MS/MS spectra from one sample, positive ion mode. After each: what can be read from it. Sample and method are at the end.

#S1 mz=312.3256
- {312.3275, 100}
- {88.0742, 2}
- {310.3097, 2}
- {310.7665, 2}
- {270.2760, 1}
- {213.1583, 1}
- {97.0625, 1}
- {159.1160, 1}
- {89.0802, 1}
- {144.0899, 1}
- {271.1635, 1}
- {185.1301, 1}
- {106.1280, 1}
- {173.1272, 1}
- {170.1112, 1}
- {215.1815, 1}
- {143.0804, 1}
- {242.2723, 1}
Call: Best ion formula, uncertain: C20H42NO+. RT = 8.0 min

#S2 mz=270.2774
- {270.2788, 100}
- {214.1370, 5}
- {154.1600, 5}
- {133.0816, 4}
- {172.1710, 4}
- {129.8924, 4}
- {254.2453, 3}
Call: Best ion formula, uncertain: C17H36NO+. A better scan would help confirm this. RT = 8.0 min

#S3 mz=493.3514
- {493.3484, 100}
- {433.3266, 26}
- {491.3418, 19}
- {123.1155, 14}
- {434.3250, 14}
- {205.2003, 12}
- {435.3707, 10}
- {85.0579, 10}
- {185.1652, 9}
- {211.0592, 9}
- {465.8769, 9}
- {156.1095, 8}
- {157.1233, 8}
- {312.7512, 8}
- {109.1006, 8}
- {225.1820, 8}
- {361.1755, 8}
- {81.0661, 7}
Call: Best ion formula, uncertain: C27H50NaO6+. A better scan would help confirm this. RT = 8.1 min

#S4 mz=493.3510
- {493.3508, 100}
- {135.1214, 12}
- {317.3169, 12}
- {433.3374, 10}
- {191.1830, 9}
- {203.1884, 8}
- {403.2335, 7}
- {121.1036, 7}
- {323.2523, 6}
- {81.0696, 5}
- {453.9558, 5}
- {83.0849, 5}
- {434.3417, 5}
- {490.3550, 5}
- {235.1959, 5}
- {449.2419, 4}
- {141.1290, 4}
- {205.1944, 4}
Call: Best ion formula, uncertain: C27H50NaO6+. A better scan would help confirm this. RT = 8.1 min

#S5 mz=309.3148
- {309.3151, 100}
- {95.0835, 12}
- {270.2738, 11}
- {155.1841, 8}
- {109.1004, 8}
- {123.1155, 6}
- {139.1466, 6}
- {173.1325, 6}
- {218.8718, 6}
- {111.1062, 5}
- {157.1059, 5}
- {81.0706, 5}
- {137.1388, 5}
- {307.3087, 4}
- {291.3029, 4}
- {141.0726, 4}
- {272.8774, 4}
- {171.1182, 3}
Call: Best ion formula, uncertain: C21H41O+. A better scan would help confirm this. RT = 8.1 min

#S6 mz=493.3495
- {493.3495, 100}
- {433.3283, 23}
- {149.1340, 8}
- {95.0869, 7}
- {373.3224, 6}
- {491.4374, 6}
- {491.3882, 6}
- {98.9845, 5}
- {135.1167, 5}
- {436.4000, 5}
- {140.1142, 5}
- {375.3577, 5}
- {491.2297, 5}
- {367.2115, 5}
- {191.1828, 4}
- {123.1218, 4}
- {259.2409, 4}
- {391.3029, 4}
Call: Best ion formula, uncertain: C27H50NaO6+. RT = 8.1 min

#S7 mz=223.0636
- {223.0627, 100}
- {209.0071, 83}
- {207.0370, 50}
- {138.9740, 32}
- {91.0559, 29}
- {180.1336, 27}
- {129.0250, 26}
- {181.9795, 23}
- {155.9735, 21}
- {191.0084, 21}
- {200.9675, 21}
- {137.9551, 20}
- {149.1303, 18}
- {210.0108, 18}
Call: Best ion formula, uncertain: C9H19S3+. A better scan would help confirm this. Much of the strong signal is not assigned to this ion. RT = 8.1 min

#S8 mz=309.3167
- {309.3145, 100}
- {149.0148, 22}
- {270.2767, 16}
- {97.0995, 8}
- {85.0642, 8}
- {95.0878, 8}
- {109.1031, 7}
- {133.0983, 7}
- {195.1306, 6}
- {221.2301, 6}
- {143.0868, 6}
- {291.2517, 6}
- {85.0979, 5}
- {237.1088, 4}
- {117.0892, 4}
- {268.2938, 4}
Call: Best ion formula, uncertain: C21H41O+. A better scan would help confirm this. RT = 8.1 min

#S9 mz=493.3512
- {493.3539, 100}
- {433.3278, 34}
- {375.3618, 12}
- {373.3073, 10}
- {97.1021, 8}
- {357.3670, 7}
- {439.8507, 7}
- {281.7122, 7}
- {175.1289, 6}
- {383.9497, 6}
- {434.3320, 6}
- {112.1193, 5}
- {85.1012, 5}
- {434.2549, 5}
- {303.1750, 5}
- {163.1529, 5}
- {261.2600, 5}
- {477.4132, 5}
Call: Mass differences fit C2H4O2 to 433.3278. By mass alone: 85.1012 C6H13+. No confident formula. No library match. RT = 8.1 min

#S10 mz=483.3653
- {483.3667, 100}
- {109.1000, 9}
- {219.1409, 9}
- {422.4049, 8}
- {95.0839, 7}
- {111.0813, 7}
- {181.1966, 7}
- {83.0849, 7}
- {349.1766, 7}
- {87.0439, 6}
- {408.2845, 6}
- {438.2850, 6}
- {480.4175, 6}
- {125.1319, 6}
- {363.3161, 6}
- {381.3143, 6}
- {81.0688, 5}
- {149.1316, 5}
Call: Best ion formula, uncertain: C26H52NaO6+. A better scan would help confirm this. RT = 8.2 min

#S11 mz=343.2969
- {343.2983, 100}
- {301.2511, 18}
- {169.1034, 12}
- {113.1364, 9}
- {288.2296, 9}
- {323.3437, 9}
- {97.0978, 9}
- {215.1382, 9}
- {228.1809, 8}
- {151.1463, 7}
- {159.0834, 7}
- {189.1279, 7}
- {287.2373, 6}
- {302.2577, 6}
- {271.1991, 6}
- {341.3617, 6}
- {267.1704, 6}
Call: Best ion formula, uncertain: C22H40NaO+. This ion alone may not settle the call. RT = 8.2 min

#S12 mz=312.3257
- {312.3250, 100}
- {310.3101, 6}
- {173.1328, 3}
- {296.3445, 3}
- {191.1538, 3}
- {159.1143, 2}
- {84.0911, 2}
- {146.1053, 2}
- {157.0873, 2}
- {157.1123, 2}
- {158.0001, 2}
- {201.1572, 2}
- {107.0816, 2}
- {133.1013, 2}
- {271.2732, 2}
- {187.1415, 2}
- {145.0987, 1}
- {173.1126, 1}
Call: Best ion formula, uncertain: C20H42NO+. RT = 8.3 min

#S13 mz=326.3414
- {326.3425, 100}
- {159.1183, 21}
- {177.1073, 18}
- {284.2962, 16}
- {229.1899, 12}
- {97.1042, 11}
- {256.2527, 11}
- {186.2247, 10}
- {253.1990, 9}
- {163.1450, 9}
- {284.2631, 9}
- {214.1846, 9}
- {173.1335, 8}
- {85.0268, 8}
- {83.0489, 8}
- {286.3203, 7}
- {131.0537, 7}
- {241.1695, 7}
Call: Best ion formula, uncertain: C21H44NO+. A better scan would help confirm this. RT = 8.3 min

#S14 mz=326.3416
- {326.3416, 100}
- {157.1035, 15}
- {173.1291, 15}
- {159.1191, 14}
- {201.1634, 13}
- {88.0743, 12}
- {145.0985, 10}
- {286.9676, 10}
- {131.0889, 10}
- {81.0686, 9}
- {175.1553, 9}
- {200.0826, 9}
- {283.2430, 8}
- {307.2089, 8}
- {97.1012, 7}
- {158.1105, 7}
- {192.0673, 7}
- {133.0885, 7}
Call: Best ion formula, uncertain: C21H44NO+. A better scan would help confirm this. RT = 8.3 min

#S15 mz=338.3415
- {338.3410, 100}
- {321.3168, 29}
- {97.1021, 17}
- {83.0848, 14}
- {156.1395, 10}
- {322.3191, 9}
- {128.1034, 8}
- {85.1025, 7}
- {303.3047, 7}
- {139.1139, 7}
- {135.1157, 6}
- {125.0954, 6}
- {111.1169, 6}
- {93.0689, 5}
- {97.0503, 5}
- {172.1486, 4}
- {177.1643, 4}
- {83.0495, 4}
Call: The ion is C22H44NO+. A better scan would help confirm this. RT = 8.3 min

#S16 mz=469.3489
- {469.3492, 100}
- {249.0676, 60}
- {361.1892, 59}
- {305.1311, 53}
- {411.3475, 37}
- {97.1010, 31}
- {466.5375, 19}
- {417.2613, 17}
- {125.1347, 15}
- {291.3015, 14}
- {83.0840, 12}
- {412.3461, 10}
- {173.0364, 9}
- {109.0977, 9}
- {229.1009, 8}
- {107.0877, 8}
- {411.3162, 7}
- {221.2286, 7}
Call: By mass alone: 97.1010 C7H13+. No confident formula. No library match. RT = 8.4 min

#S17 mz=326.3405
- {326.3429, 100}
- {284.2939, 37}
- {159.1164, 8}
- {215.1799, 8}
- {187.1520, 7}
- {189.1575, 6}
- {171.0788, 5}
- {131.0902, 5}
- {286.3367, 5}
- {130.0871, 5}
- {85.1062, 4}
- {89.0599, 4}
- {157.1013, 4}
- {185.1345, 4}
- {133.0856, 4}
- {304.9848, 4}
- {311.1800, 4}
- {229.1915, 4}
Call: Best ion formula, uncertain: C21H44NO+. A better scan would help confirm this. RT = 8.4 min

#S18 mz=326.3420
- {284.2934, 100} <C18H38NO+ (C3H6 lost)>
- {326.3427, 61} <precursor>
- {285.2986, 20}
- {145.0991, 11}
- {159.1141, 8}
- {215.1849, 8}
- {286.3034, 8}
- {256.0785, 5}
- {111.1178, 5}
- {133.0852, 5}
- {189.1752, 5}
- {196.2193, 5}
- {171.8900, 5}
- {174.1336, 5}
- {213.1251, 5}
- {89.0585, 4}
- {285.2621, 4}
- {129.0762, 4}
Call: Best ion formula, uncertain: C21H44NO+. (p = 0.84). RT = 8.5 min.
Structure candidates for C21H43NO [M+H]+, most likely first: 0.11 N-propan-2-yloctadecanamide, CCCCCCCCCCCCCCCCCC(=O)NC(C)C; 0.89 none of these

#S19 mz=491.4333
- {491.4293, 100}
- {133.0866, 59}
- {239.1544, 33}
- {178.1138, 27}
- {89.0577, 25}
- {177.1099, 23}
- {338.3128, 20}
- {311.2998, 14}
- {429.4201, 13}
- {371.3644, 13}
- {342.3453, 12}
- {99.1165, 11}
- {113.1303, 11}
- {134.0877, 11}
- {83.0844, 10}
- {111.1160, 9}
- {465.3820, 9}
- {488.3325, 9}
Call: The ion is C28H59O6+. A better scan would help confirm this. RT = 8.5 min

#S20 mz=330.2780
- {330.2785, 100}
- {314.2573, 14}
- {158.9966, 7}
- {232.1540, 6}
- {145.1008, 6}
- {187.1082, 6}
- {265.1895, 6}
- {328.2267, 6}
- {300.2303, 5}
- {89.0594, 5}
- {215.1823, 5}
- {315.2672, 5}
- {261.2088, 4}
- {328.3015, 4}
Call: Best ion formula, uncertain: C20H37NNaO+. This ion alone may not settle the call. RT = 8.5 min

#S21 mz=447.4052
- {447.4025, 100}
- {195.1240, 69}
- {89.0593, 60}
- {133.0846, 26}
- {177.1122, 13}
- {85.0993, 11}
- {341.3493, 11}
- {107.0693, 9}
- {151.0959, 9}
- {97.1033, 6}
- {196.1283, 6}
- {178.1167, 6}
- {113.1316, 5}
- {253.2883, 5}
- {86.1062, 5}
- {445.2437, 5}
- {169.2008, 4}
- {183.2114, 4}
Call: Ion C26H55O5+, likely [M+H]+ of C26H54O5; structure open. RT = 8.5 min

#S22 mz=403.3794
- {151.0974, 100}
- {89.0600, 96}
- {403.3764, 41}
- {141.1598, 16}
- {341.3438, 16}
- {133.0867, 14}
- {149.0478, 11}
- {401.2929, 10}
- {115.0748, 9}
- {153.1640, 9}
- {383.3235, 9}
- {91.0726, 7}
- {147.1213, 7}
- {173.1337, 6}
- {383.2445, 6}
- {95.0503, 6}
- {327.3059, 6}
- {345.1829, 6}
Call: The ion is C24H51O4+. A better scan would help confirm this. RT = 8.5 min

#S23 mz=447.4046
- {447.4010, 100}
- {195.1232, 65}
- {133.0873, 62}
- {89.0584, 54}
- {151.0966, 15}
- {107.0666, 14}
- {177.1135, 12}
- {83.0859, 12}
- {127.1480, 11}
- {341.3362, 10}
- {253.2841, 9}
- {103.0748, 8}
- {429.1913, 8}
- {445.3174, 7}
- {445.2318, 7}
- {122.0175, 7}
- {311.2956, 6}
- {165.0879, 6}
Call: Ion C26H55O5+, likely [M+H]+ of C26H54O5; structure open. RT = 8.6 min

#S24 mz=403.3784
- {151.0960, 100} <C6H15O4+>
- {89.0590, 92}
- {403.3789, 31} <precursor>
- {133.0856, 25}
- {152.1017, 12}
- {85.1006, 12} <C6H13+>
- {107.0698, 11} <C4H11O3+>
- {169.1967, 4}
Call: [M+H]+ of C24H50O4; a weak lead is 2-[2-(2-octadecoxyethoxy)ethoxy]ethanol, CCCCCCCCCCCCCCCCCCOCCOCCOCCO or something close to it. Likely class: Organooxygen compounds. (p = 0.57). RT = 8.6 min.
Structure candidates for C24H50O4 [M+H]+, most likely first: 0.57 2-[2-(2-octadecoxyethoxy)ethoxy]ethanol, CCCCCCCCCCCCCCCCCCOCCOCCOCCO; 0.04 CC(C)CCCCCCCCCCCCCCCOCCOCCOCCO (in silico); 0.39 none of these

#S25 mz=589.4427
- {117.0911, 100} <C6H13O2+>
- {175.1332, 76} <C9H19O3+>
- {173.1543, 51} <C10H21O2+>
- {233.1744, 37} <C12H25O4+>
- {115.1116, 25} <C7H15O+>
- {86.0608, 25}
- {291.2162, 23} <C15H31O5+>
- {95.0848, 21} <C7H11+>
- {99.0781, 20}
- {349.2651, 17}
- {163.1490, 15}
- {467.3660, 15}
- {227.2020, 15}
- {165.1645, 14} <C12H21+>
- {179.1781, 14} <C13H23+>
- {108.0830, 13}
- {587.4211, 12}
- {310.3087, 11}
Call: Best ion formula, uncertain: C36H61O6+. A better scan would help confirm this. (p = 0.59). RT = 8.6 min

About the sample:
Species: Homo sapiens
Mass spectrometer: maXis
Study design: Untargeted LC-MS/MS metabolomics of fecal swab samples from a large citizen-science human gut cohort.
Clinical group: unhealthy (not otherwise specified)
Material: feces
Extract: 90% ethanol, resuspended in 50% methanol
Title: AmericanGut3K dataset
